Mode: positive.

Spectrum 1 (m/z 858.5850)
strong (>30%): 184.073 [C5H15NO4P+]
weak (<5%): 104.107 123.081 177.991 185.077 268.992 675.473
ID: C46H85NO11P+; most likely C46H84NO11P as [M+H]+. No structure assigned. A better scan would help confirm this. Elutes at 315 s. CE 30.

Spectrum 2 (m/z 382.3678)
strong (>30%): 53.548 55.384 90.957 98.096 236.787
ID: The ion is C24H48NO2+. Much of the strong signal is not assigned to this ion. The spectrum may be mixed. Elutes at 317 s. CE 30.

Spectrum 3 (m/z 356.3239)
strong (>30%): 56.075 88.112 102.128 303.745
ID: The ion is C22H43O3+. The selected precursor is its M+1 isotope peak. The spectrum may be mixed. Elutes at 302 s. CE 30.

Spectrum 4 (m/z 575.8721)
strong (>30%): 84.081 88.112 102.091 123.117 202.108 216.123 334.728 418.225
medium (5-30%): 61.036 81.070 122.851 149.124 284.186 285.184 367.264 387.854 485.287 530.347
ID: Fragments with one fitting formula: 123.117 C9H15+, 102.091 C5H12NO+, 88.112 C5H14N+, 84.081 C5H10N+, 81.070 C6H9+. Commonly read as 84.081 (lysine or pipecolate immonium), though other structures fit. The spectrum may be mixed. Elutes at 308 s. CE 30.

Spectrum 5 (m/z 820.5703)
strong (>30%): 184.073 [C5H15NO4P+]
weak (<5%): 86.096 125.000 185.076 637.476
ID: Best ion formula, uncertain: C43H83NO11P+. Class: Glycerophospholipids. The spectrum may be mixed. Elutes at 314 s. CE 30.

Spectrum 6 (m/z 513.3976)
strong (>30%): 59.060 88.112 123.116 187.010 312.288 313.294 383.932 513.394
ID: Best ion formula, uncertain: C29H54NO6+. The selected precursor is its M+1 isotope peak. Elutes at 317 s. CE 30.

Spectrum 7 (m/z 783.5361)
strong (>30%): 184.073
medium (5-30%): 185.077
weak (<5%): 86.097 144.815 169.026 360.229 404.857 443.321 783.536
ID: Best ion formula, uncertain: C43H77NO9P+. Elutes at 305 s. CE 30.

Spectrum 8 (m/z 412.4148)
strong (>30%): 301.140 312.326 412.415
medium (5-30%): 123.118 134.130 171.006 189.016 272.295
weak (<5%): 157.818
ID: Best ion formula, uncertain: C26H54NO2+. Elutes at 303 s. CE 30.

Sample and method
Organism or sample type: Caenorhabditis elegans
Acquired on: Thermo Orbitrap ID-X Tribrid
Study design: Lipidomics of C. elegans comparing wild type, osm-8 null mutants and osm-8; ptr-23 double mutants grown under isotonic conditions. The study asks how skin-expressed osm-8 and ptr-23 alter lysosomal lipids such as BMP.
Run details: time: day 1 adult; medium: NGM plates with OP50, 51 mM NaCl; method: positive mode lipidomics, C18; material: whole worms (day 1 adults); genotype: osm-8(dr170) ptr-23(dr180) double mutant
Data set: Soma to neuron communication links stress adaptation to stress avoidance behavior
